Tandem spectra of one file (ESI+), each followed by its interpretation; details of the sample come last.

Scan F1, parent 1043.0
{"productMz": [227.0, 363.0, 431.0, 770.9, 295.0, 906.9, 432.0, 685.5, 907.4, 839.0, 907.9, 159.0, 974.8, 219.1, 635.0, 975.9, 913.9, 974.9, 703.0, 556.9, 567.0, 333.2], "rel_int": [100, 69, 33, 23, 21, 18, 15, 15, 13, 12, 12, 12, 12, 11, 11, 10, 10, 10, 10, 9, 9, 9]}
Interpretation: Tentative composition C67H128NO6+. Retention time: 12.0 min.

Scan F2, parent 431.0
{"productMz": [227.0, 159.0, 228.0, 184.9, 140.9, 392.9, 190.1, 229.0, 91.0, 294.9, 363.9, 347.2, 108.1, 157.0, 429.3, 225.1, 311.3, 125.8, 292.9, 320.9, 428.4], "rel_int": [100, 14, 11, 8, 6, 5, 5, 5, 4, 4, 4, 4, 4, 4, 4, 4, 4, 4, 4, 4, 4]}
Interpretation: Reads as inorganic or metal-containing ion. Retention time: 12.4 min.

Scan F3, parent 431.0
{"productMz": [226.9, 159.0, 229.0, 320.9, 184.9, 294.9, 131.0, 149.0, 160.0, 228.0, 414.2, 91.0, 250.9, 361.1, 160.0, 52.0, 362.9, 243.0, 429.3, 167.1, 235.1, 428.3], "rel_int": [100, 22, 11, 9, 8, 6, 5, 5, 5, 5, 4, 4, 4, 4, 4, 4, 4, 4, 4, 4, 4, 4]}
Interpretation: Reads as inorganic or metal-containing ion. Retention time: 11.4 min.

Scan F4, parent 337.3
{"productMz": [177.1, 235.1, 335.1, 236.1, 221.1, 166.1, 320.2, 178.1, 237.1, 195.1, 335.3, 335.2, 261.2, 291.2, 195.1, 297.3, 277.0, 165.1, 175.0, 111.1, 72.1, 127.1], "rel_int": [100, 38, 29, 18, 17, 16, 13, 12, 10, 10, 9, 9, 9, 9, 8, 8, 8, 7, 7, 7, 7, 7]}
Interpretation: Tentative composition C23H38Na+. This ion alone may not settle the call. Retention time: 6.3 min.

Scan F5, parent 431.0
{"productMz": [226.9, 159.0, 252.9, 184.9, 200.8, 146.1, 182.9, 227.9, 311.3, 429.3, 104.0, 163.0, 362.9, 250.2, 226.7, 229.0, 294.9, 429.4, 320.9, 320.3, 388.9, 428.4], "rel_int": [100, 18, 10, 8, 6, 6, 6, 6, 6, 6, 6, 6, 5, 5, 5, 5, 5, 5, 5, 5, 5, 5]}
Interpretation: Reads as inorganic or metal-containing ion. Retention time: 10.8 min.

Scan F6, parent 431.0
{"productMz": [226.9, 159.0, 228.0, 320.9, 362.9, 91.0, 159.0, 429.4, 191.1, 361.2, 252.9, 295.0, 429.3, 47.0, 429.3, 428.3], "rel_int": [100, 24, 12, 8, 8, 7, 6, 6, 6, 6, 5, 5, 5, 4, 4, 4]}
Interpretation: Reads as inorganic or metal-containing ion. Retention time: 11.3 min.

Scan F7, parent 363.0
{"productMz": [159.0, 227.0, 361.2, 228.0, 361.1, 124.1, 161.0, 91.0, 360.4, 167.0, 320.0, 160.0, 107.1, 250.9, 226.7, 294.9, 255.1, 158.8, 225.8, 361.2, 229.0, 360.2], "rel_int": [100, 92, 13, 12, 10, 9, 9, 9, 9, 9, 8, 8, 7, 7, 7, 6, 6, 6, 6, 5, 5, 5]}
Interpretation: Reads as inorganic or metal-containing ion. Retention time: 11.4 min.

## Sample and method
Species: Cyanobacteria
Acquired on: maXis
Preparation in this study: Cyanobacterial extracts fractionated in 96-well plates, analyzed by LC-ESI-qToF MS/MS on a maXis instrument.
This injection: method: LC-ESI-qToF MS/MS, maXis
Title: Cyanobacteria
